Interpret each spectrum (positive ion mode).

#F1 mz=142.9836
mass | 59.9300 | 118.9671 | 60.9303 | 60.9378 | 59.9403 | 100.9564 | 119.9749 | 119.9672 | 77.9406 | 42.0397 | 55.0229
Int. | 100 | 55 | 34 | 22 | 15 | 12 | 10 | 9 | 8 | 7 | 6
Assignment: Reads as inorganic or metal-containing ion. Estimated probability 0.80. The spectrum may be mixed. It comes off at 782 s. CE 35.

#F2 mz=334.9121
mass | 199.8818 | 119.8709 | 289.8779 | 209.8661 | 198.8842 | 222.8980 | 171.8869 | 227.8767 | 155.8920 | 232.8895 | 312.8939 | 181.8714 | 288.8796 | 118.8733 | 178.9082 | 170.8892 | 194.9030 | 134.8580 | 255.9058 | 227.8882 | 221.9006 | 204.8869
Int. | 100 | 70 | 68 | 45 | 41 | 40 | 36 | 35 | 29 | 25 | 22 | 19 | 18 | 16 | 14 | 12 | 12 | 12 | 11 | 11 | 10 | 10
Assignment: Reads as inorganic or metal-containing ion. Estimated probability 0.80. It comes off at 782 s. CE 35.

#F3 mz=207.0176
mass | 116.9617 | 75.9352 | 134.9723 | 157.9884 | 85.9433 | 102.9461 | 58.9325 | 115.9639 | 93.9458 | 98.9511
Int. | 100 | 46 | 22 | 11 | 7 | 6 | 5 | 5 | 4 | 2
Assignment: Reads as inorganic or metal-containing ion. Estimated probability 0.80. It comes off at 782 s. CE 35.

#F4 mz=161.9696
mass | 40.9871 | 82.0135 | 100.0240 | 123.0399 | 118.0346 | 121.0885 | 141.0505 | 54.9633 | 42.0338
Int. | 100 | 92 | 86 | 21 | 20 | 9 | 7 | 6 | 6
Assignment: Losses from the precursor: SO3 to 82.0135. It comes off at 782 s. CE 35.

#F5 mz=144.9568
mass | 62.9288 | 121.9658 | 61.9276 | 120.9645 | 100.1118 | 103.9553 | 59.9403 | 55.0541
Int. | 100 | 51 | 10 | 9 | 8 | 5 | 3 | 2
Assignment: Reads as inorganic or metal-containing ion. Estimated probability 0.80. It comes off at 782 s. CE 35.

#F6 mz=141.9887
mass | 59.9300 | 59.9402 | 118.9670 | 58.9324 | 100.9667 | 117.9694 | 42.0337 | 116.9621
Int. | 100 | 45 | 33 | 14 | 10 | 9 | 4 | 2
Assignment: Reads as inorganic or metal-containing ion. Estimated probability 0.80. The spectrum may be mixed. It comes off at 783 s. CE 35.

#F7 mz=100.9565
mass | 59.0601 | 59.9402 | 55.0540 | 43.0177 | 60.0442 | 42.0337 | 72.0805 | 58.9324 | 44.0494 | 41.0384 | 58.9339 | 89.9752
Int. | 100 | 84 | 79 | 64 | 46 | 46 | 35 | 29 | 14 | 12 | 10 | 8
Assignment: No confident match or formula. The spectrum may be mixed. It comes off at 783 s. CE 35.

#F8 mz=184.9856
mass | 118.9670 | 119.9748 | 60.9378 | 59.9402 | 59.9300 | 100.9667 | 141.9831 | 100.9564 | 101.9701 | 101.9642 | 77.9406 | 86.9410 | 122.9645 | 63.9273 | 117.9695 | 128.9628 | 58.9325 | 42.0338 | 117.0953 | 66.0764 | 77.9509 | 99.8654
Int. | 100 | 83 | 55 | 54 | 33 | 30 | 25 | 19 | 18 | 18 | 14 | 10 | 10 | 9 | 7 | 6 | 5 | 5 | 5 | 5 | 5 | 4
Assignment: Reads as inorganic or metal-containing ion. Estimated probability 0.80. It comes off at 783 s. CE 35.

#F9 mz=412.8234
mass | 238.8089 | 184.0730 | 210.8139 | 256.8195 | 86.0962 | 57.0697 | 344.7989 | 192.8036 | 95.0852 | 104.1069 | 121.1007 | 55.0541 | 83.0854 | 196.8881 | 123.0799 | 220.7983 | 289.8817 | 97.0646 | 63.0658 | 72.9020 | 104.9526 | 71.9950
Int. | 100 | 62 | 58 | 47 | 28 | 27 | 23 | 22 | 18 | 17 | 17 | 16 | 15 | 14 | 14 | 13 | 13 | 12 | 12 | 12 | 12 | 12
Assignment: Reads as inorganic or metal-containing ion. This scan alone may not settle the call. Estimated probability 0.78. It comes off at 784 s. CE 35.

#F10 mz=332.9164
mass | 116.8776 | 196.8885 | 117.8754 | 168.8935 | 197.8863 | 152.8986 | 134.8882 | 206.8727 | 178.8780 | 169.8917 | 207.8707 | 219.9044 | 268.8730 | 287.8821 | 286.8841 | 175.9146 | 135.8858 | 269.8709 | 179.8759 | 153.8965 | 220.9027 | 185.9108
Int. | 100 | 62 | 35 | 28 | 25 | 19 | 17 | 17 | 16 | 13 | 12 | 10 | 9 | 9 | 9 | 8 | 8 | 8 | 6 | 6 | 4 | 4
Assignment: Reads as inorganic or metal-containing ion. Estimated probability 0.80. It comes off at 785 s. CE 35.

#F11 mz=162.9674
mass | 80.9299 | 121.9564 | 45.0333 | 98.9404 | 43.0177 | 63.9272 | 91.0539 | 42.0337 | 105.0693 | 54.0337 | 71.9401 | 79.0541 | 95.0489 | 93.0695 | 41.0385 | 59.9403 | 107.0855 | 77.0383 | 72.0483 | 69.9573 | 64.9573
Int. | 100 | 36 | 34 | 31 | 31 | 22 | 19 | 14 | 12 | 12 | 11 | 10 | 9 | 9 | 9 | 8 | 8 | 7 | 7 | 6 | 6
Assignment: No confident match or formula. It comes off at 786 s. CE 35.

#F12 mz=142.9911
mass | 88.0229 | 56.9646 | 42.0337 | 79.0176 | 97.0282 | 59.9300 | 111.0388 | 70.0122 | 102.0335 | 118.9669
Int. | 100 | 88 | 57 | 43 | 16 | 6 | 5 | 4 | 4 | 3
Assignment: Reads as inorganic or metal-containing ion. This scan alone may not settle the call. Estimated probability 0.78. The spectrum may be mixed. It comes off at 786 s. CE 35.

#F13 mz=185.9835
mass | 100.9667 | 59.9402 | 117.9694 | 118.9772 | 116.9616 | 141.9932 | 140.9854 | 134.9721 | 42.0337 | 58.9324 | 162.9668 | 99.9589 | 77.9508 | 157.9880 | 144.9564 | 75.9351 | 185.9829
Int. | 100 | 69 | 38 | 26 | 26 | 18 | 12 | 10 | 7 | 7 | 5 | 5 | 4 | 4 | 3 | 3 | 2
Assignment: Reads as inorganic or metal-containing ion. Estimated probability 0.80. It comes off at 786 s. CE 35.

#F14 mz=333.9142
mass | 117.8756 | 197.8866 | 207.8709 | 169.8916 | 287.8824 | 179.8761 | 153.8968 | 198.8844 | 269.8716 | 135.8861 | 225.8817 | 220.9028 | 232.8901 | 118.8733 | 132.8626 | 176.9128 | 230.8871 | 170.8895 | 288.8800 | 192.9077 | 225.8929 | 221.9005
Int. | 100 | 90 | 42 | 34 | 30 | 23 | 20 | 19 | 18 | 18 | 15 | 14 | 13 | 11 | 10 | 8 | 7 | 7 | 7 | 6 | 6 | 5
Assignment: Reads as inorganic or metal-containing ion. Estimated probability 0.80. It comes off at 787 s. CE 35.

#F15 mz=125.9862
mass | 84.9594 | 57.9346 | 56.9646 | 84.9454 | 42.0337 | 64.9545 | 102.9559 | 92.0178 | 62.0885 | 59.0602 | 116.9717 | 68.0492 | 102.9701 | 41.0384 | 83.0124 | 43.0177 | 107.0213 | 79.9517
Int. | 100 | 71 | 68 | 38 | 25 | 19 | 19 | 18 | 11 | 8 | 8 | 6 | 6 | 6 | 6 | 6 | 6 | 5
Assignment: Reads as inorganic or metal-containing ion. Estimated probability 0.80. It comes off at 787 s. CE 35.

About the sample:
Species: Homo sapiens
MS platform: Thermo Orbitrap Fusion Lumos Tribrid
Treatment: CD19 CAR T cell therapy
Clinical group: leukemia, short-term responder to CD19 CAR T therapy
Material: bone marrow serum
Method: reversed-phase positive
Time: day 28 after CAR T infusion
Sample metadata: outcome: Short term responders
Title: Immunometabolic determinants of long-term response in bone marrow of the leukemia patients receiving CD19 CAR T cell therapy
